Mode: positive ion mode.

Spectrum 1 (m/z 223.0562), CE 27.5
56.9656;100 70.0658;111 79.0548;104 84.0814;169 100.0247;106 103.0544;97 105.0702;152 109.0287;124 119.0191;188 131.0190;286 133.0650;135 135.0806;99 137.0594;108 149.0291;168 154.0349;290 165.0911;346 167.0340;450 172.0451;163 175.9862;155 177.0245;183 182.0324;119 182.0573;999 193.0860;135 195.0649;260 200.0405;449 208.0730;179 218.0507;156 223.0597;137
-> Small ions: 109.0287 C6H5O2+.

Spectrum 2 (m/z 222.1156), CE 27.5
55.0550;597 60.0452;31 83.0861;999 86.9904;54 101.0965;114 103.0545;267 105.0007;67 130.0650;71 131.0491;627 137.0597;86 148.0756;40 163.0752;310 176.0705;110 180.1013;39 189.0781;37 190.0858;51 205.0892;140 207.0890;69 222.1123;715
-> Precursor loses NH3 to 205.0892. Small ions: 101.0965 C6H13O+, 83.0861 C6H11+.

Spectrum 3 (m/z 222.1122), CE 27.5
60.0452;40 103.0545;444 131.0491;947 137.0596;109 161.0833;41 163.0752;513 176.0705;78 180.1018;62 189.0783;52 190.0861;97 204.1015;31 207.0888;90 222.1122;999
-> Tentatively N-[3-(4-hydroxy-3-methoxyphenyl)prop-2-enyl]acetamide, COc1cc(C=CCNC(C)=O)ccc1O (C12H15NO3, [M+H]+).
Ranked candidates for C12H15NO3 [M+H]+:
- N-[3-(4-hydroxy-3-methoxyphenyl)prop-2-enyl]acetamide, COc1cc(C=CCNC(C)=O)ccc1O: 0.66
- not listed: 0.34
Annotated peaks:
- 60.0452 C2H6NO+
- 103.0545 C8H7+
- 131.0491 C9H7O+ (C3H9NO2 lost)
- 137.0596 C8H9O2+ (C4H7NO lost)
- 163.0752 C10H11O2+ (C2H5NO lost)
- 176.0705 C10H10NO2+ (C2H6O lost)
- 180.1018 C10H14NO2+ (C2H2O lost)
- 190.0861 C11H12NO2+ (CH4O lost)
- 222.1122 C12H16NO3+ precursor

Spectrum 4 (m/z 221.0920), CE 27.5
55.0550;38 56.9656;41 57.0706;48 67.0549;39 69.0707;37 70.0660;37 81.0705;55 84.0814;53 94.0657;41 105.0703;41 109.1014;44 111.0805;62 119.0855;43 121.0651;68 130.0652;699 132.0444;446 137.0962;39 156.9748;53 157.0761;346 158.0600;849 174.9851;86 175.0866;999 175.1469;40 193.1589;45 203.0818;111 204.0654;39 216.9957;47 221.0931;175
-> Tentatively Oxindolylalanine, NC(CC1C(=O)Nc2ccccc21)C(=O)O (C11H12N2O3, [M+H]+).
Ranked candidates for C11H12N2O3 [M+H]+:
- Oxindolylalanine, NC(CC1C(=O)Nc2ccccc21)C(=O)O: 0.61
- O=C(O)C1CC2c3ccccc3NOC2N1: 0.04
- 2-(3-amino-2-oxo-3,4-dihydro-1H-quinolin-4-yl)acetic acid, NC1C(=O)Nc2ccccc2C1CC(=O)O: 0.04
- O=C(O)C1CC2(O)c3ccccc3NC2N1: 0.03
- not listed: 0.28
Annotated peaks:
- 57.0706 C4H9+
- 81.0705 C6H9+
- 84.0814 C5H10N+
- 94.0657 C6H8N+
- 105.0703 C8H9+
- 109.1014 C8H13+
- 111.0805 C7H11O+
- 119.0855 C9H11+
- 121.0651 C8H9O+
- 130.0652 C9H8N+ (C2H5NO3 lost)
- 132.0444 C8H6NO+ (C3H7NO2 lost)
- 157.0761 C10H9N2+ (CH2O2 + H2O lost)
- 158.0600 C10H8NO+ (CH5NO2 lost)
- 175.0866 C10H11N2O+ (CH2O2 lost)
- 203.0818 C11H11N2O2+ (H2O lost)
- 221.0931 C11H13N2O3+ precursor

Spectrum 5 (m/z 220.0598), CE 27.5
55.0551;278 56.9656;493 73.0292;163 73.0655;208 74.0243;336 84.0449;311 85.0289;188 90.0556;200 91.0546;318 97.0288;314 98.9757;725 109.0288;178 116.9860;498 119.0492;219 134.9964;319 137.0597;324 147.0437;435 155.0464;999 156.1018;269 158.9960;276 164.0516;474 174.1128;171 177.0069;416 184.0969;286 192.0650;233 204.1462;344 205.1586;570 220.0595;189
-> Precursor loses CO to 192.0650. Small ions: 109.0288 C6H5O2+, 97.0288 C5H5O2+, 91.0546 C7H7+, 90.0556 C3H8NO2+, 85.0289 C4H5O2+, 84.0449 C4H6NO+. Commonly read as 91.0546 (benzyl or tropylium), 84.0449 (glutamate or glutamine fragment), though other structures fit.

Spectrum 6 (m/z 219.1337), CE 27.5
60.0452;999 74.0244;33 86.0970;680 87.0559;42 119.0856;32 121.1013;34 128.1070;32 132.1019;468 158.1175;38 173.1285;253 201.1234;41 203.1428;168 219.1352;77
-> [M+H]+ of C9H18N2O4; a weak lead is Serylleucine, CC(C)CC(NC(=O)C(N)CO)C(=O)O or something close to it.
Ranked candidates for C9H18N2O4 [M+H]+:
- Serylleucine, CC(C)CC(NC(=O)C(N)CO)C(=O)O: 0.64
- Ser-Ile, CCC(C)C(NC(=O)C(N)CO)C(=O)O: 0.05
- not listed: 0.31
Annotated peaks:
- 60.0452 C2H6NO+
- 86.0970 C5H12N+
- 87.0559 C3H7N2O+
- 132.1019 C6H14NO2+ (C3H5NO2 lost)
- 173.1285 C8H17N2O2+ (CH2O2 lost)
- 201.1234 C9H17N2O3+ (H2O lost)
- 219.1352 C9H19N2O4+ precursor

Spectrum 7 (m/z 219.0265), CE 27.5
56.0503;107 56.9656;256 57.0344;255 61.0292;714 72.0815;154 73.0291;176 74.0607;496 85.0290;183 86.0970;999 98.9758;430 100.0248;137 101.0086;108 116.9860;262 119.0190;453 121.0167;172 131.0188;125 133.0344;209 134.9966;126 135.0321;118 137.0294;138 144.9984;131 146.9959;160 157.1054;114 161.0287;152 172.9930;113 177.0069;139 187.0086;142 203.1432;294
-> Small ions: 85.0290 C4H5O2+.

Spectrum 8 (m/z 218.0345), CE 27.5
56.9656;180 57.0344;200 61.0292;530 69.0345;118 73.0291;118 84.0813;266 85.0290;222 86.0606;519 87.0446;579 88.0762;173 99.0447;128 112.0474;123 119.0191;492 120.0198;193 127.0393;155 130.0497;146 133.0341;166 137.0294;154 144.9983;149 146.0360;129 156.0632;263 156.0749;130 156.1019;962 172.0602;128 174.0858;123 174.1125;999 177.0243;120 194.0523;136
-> Small ions: 130.0497 C5H8NO3+, 127.0393 C6H7O3+, 99.0447 C5H7O2+, 87.0446 C4H7O2+, 86.0606 C4H8NO+, 85.0290 C4H5O2+.

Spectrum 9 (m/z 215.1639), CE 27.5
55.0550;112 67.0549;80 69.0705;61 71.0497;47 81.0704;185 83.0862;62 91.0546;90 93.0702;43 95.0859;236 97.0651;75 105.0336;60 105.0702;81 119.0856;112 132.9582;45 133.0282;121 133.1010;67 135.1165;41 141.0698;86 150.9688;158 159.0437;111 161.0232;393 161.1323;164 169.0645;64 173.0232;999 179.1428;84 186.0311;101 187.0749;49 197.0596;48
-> Likely formula C12H22O3 ([M+H]+, ion C12H23O3+). Much of the strong signal is not assigned to this ion.

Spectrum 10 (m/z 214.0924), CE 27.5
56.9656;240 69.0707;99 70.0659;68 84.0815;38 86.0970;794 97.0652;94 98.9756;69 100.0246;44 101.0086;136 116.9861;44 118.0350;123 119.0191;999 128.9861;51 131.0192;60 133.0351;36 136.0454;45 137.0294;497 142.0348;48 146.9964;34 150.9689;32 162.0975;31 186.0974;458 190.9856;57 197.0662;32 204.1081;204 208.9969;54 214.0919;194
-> Precursor loses CO to 186.0974.

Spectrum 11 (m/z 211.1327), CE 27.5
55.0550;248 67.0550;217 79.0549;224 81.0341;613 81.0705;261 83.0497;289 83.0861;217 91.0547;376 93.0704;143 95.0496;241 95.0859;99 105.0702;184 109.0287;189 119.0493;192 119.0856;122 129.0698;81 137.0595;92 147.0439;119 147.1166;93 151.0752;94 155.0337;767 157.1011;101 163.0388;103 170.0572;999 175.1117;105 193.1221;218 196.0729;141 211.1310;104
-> Ion formula C12H19O3+; adduct and structure open.
Ranked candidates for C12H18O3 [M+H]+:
- 2-furan-octanoic acid, O=C(O)CCCCCCCc1ccco1: 0.13
- not listed: 0.87
Annotated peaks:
- 55.0550 C4H7+
- 67.0550 C5H7+
- 79.0549 C6H7+
- 81.0341 C5H5O+
- 81.0705 C6H9+
- 83.0497 C5H7O+
- 83.0861 C6H11+
- 91.0547 C7H7+
- 93.0704 C7H9+
- 95.0496 C6H7O+
- 95.0859 C7H11+
- 105.0702 C8H9+
- 109.0287 C6H5O2+
- 119.0856 C9H11+ (C3H8O3 lost)
- 129.0698 C10H9+ (C2H10O3 lost)
- 137.0595 C8H9O2+ (C4H10O lost)
- 147.1166 C11H15+ (CH2O2 + H2O lost)
- 151.0752 C9H11O2+ (C3H8O lost)
- 157.1011 C12H13+ (3 H2O lost)
- 175.1117 C12H15O+ (2 H2O lost)
- 193.1221 C12H17O2+ (H2O lost)
- 211.1310 C12H19O3+ precursor

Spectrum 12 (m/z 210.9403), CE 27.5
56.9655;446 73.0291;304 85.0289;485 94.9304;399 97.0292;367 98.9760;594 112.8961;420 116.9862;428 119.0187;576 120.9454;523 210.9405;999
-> Reads as inorganic or metal-containing ion.

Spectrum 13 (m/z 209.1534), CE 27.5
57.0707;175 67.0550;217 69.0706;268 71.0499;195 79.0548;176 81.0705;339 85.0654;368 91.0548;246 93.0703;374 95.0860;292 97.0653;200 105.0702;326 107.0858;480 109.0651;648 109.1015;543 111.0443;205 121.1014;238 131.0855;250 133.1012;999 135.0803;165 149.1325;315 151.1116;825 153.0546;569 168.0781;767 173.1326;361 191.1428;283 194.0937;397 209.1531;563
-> Likely formula C13H20O2 ([M+H]+, ion C13H21O2+).
Annotated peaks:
- 57.0707 C4H9+
- 67.0550 C5H7+
- 69.0706 C5H9+
- 71.0499 C4H7O+
- 79.0548 C6H7+
- 81.0705 C6H9+
- 85.0654 C5H9O+
- 91.0548 C7H7+
- 93.0703 C7H9+
- 95.0860 C7H11+
- 97.0653 C6H9O+
- 105.0702 C8H9+
- 107.0858 C8H11+
- 109.0651 C7H9O+
- 109.1015 C8H13+
- 111.0443 C6H7O2+ (C7H14 lost)
- 121.1014 C9H13+ (C4H8O2 lost)
- 131.0855 C10H11+ (C3H10O2 lost)
- 133.1012 C10H13+ (C3H8O2 lost)
- 135.0803 C9H11O+ (C4H10O lost)
- 149.1325 C11H17+ (C2H4O2 lost)
- 151.1116 C10H15O+ (C3H6O lost)
- 173.1326 C13H17+ (2 H2O lost)
- 191.1428 C13H19O+ (H2O lost)
- 209.1531 C13H21O2+ precursor

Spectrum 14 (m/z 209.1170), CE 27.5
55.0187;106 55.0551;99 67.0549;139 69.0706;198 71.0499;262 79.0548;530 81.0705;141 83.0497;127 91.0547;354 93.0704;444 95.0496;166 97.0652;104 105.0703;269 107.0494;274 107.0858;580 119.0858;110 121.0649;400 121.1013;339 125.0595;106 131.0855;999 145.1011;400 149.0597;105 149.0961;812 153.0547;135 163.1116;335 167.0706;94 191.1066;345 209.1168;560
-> [M+H-H2O]+ of C12H18O4; a weak lead is 12-hydroxyjasmonic acid, O=C(O)CC1CCC(=O)C1CC=CCCO or something close to it.
Ranked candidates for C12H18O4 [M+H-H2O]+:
- 12-hydroxyjasmonic acid, O=C(O)CC1CCC(=O)C1CC=CCCO: 0.23
- 4'-hydroxyjasmonic acid, CC(O)C=CCC1C(=O)CCC1CC(=O)O: 0.06
- not listed: 0.71
Annotated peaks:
- 55.0187 C3H3O+
- 55.0551 C4H7+
- 67.0549 C5H7+
- 69.0706 C5H9+
- 71.0499 C4H7O+
- 79.0548 C6H7+
- 81.0705 C6H9+
- 83.0497 C5H7O+
- 91.0547 C7H7+
- 93.0704 C7H9+
- 95.0496 C6H7O+
- 97.0652 C6H9O+
- 105.0703 C8H9+
- 107.0494 C7H7O+
- 107.0858 C8H11+
- 119.0858 C9H11+ (C3H6O3 lost)
- 121.0649 C8H9O+ (C4H8O2 lost)
- 121.1013 C9H13+ (C3H4O3 lost)
- 125.0595 C7H9O2+ (C5H8O lost)
- 131.0855 C10H11+ (C2H6O3 lost)
- 145.1011 C11H13+ (CH2O2 + H2O lost)
- 149.0597 C9H9O2+ (C3H8O lost)
- 149.0961 C10H13O+ (C2H4O2 lost)
- 153.0547 C8H9O3+ (C4H8 lost)
- 163.1116 C11H15O+ (CH2O2 lost)
- 167.0706 C9H11O3+ (C3H6 lost)
- 191.1066 C12H15O2+ (H2O lost)
- 209.1168 C12H17O3+ precursor

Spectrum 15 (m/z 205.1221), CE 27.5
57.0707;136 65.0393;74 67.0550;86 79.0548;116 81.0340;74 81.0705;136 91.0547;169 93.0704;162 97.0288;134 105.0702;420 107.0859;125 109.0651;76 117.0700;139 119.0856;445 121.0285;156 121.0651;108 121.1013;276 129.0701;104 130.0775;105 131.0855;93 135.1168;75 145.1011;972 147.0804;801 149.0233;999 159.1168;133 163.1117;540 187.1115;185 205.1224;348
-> Ion formula C13H17O2+; adduct and structure open.
Annotated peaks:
- 57.0707 C4H9+
- 65.0393 C5H5+
- 67.0550 C5H7+
- 79.0548 C6H7+
- 81.0340 C5H5O+
- 81.0705 C6H9+
- 91.0547 C7H7+
- 93.0704 C7H9+
- 97.0288 C5H5O2+
- 105.0702 C8H9+
- 107.0859 C8H11+ (C5H6O2 lost)
- 109.0651 C7H9O+ (C6H8O lost)
- 117.0700 C9H9+ (C4H8O2 lost)
- 119.0856 C9H11+ (C4H6O2 lost)
- 121.0285 C7H5O2+ (C6H12 lost)
- 121.0651 C8H9O+ (C5H8O lost)
- 121.1013 C9H13+ (C4H4O2 lost)
- 129.0701 C10H9+ (C3H8O2 lost)
- 130.0775 C10H10+•
- 131.0855 C10H11+ (C3H6O2 lost)
- 135.1168 C10H15+ (C3H2O2 lost)
- 145.1011 C11H13+ (C2H4O2 lost)
- 147.0804 C10H11O+ (C3H6O lost)
- 159.1168 C12H15+ (CH2O2 lost)
- 163.1117 C11H15O+ (C2H2O lost)
- 187.1115 C13H15O+ (H2O lost)
- 205.1224 C13H17O2+ precursor

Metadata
Source given for the study: Oenanthe javanica
Mass spectrometer: Q Exactive
Project: Reference metabolome of Oenanthe javanica, several tissues, redundant spectra removed
